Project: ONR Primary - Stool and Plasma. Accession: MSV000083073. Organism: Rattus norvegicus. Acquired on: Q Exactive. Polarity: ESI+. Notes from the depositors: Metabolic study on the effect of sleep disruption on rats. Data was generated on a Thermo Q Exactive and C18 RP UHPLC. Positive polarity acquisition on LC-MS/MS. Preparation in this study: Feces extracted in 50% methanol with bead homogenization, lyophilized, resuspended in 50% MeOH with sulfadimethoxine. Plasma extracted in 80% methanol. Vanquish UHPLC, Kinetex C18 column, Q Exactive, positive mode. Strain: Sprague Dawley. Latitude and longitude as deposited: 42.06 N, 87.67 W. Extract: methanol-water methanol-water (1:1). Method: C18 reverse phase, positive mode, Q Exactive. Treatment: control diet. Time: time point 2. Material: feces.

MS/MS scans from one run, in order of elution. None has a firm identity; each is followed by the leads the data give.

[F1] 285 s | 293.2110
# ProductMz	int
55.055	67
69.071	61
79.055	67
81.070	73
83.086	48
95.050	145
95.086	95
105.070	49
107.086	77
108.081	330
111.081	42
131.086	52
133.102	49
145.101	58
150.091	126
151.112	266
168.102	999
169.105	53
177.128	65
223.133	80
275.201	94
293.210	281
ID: Composition C18H29O3+; not identified further. Some main peaks are unassigned, so the spectrum may be mixed.

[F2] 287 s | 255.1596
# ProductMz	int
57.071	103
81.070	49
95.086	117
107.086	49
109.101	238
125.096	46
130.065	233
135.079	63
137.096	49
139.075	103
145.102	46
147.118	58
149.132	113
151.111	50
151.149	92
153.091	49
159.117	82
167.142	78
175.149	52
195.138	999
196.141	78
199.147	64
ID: Ion C14H23O4+, likely [M+H]+ of C14H22O4; structure open. A better scan would help confirm this.
Fragment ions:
57.071 C4H9+
81.070 C6H9+
95.086 C7H11+
107.086 C8H11+
109.101 C8H13+
125.096 C8H13O+
137.096 C9H13O+
139.075 C8H11O2+
145.102 C11H13+
147.118 C11H15+
149.132 C11H17+
151.111 C10H15O+
151.149 C11H19+
153.091 C9H13O2+
159.117 C12H15+ loss of C2H8O4
175.149 C13H19+ loss of CH4O4
195.138 C12H19O2+ loss of C2H4O2

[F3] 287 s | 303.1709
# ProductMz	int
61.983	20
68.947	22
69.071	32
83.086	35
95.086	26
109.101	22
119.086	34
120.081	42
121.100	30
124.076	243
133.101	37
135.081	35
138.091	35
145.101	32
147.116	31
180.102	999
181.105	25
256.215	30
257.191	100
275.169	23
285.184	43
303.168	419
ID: Tentative composition C17H23N2O3+.
Fragment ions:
120.081 C8H10N+
124.076 C7H10NO+
180.102 C10H14NO2+
303.168 precursor

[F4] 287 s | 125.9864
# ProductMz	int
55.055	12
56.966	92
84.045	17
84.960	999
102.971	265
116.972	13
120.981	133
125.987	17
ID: Likely calcium adduct ion: CaC3H4NO2+.

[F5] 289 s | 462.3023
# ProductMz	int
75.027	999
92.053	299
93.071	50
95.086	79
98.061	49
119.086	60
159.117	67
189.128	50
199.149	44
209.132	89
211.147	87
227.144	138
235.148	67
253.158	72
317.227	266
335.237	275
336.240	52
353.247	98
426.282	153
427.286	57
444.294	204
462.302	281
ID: [M+H-H2O]+ of C27H45NO4S; best candidate, uncertain: CSCCNC(=O)CCC(C)C1CCC2C3C(=O)CC4CC(O)CCC4(C)C3CC(O)C12C.
Fragment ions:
75.027 C3H7S+
92.053 C3H10NS+
93.071 C7H9+
95.086 C7H11+
98.061 C5H8NO+
119.086 C9H11+
159.117 C12H15+
189.128 C13H17O+
199.149 C15H19+
209.132 C16H17+
227.144 C16H19O+
235.148 C18H19+
253.158 C18H21O+
317.227 C24H29+
335.237 C24H31O+
426.282 C27H40NOS+ loss of 2 H2O
444.294 C27H42NO2S+ loss of H2O
462.302 precursor
Structure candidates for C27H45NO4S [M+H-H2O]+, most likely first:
CSCCNC(=O)CCC(C)C1CCC2C3C(=O)CC4CC(O)CCC4(C)C3CC(O)C12C: 0.57
something else: 0.43

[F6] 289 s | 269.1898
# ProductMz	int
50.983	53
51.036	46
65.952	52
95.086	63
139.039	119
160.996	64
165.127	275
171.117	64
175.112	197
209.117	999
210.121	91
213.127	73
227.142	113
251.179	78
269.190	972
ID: Composition C19H25O+; not identified further. A better scan would help confirm this.

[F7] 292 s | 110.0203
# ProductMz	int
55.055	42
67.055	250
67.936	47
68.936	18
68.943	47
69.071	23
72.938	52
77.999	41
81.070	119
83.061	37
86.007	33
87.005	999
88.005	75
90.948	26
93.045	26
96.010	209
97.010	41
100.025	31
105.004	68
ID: Likely magnesium adduct ion: MgC2H4N3O+. A better scan would help confirm this.

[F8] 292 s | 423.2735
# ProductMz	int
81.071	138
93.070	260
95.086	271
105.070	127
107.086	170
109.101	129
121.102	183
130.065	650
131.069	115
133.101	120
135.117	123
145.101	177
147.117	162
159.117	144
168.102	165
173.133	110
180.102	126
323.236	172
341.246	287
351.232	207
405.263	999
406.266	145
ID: Ion C24H39O6+, likely [M+H]+ of C24H38O6; structure open. A better scan would help confirm this.
Fragment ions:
81.071 C6H9+
93.070 C7H9+
95.086 C7H11+
105.070 C8H9+
107.086 C8H11+
109.101 C8H13+
121.102 C9H13+
133.101 C10H13+
135.117 C10H15+
145.101 C11H13+
147.117 C11H15+
159.117 C12H15+
173.133 C13H17+
351.232 C24H31O2+ loss of H8O4
405.263 C24H37O5+ loss of H2O

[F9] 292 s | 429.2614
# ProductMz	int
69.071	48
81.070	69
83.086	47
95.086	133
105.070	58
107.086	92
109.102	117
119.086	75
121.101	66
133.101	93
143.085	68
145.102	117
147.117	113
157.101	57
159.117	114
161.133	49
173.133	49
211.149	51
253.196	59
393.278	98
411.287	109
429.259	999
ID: Small ions: 173.133 C13H17+, 161.133 C12H17+, 159.117 C12H15+, 157.101 C12H13+, 147.117 C11H15+, 145.102 C11H13+, 143.085 C11H11+, 133.101 C10H13+, 121.101 C9H13+, 119.086 C9H11+, 109.102 C8H13+, 107.086 C8H11+, 105.070 C8H9+, 95.086 C7H11+, 83.086 C6H11+, 81.070 C6H9+. Formula candidates: C30H37S+ (81% of fragment height); C24H38NaO5+ (81% of fragment height).

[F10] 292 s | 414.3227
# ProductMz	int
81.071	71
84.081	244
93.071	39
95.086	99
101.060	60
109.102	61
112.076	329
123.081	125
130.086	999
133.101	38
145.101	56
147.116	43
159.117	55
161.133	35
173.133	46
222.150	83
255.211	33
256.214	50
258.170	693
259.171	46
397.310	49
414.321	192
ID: Tentative composition C23H44NO5+. A better scan would help confirm this.
Fragment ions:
81.071 C6H9+
84.081 C5H10N+
95.086 C7H11+
101.060 C5H9O2+
109.102 C8H13+
112.076 C6H10NO+
123.081 C8H11O+
130.086 C6H12NO2+
145.101 C11H13+
147.116 C11H15+
159.117 C12H15+
173.133 C13H17+
222.150 C13H20NO2+
258.170 C13H24NO4+
414.321 precursor

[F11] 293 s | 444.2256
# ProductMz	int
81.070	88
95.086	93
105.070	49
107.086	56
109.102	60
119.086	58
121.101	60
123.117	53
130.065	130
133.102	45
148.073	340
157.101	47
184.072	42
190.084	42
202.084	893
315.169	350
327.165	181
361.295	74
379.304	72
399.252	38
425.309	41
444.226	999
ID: Tentative composition C25H31N3NaO3+.
Fragment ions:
81.070 C6H9+
95.086 C7H11+
105.070 C8H9+
107.086 C8H11+
109.102 C8H13+
119.086 C9H11+
121.101 C9H13+
123.117 C9H15+
130.065 C9H8N+
133.102 C10H13+
148.073 C7H11NNaO+
157.101 C12H13+
184.072 C7H10N3O3+
190.084 C9H13NNaO2+
202.084 C10H13NNaO2+
315.169 C16H24N2NaO3+
444.226 precursor

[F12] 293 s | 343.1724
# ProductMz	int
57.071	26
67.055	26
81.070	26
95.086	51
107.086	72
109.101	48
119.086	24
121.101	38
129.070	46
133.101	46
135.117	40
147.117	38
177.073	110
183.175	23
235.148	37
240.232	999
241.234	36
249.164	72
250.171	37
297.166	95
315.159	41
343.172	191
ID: Tentative composition C21H27O2S+. Another ion of the same compound would help confirm this. Some main peaks are unassigned, so the spectrum may be mixed.

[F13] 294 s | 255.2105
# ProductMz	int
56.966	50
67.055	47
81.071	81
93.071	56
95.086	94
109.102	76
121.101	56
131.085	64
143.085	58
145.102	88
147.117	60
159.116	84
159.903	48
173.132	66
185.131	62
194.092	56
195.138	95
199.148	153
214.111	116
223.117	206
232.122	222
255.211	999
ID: Precursor loses C4H8 to 199.148. Small ions: 147.117 C11H15+, 145.102 C11H13+, 121.101 C9H13+, 109.102 C8H13+, 95.086 C7H11+, 93.071 C7H9+, 67.055 C5H7+.

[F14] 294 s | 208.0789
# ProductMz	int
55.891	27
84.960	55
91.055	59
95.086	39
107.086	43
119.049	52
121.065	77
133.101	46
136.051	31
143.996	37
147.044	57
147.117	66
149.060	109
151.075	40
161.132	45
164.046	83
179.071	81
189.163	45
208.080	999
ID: Small ions: 133.101 C10H13+, 121.065 C8H9O+, 107.086 C8H11+, 95.086 C7H11+, 91.055 C7H7+. Commonly read as 91.055 (benzyl or tropylium), though other structures fit.

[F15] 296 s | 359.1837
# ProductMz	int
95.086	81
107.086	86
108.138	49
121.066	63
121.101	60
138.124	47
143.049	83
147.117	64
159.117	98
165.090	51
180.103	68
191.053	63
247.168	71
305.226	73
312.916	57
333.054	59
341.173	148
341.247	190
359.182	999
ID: Tentative composition C19H28NaO5+. A better scan would help confirm this.
Fragment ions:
95.086 C7H11+
107.086 C8H11+
121.101 C9H13+
143.049 C10H7O+
147.117 C11H15+
159.117 C12H15+
165.090 C8H14NaO2+
247.168 C14H24NaO2+
341.173 C19H26NaO4+ loss of H2O
359.182 precursor
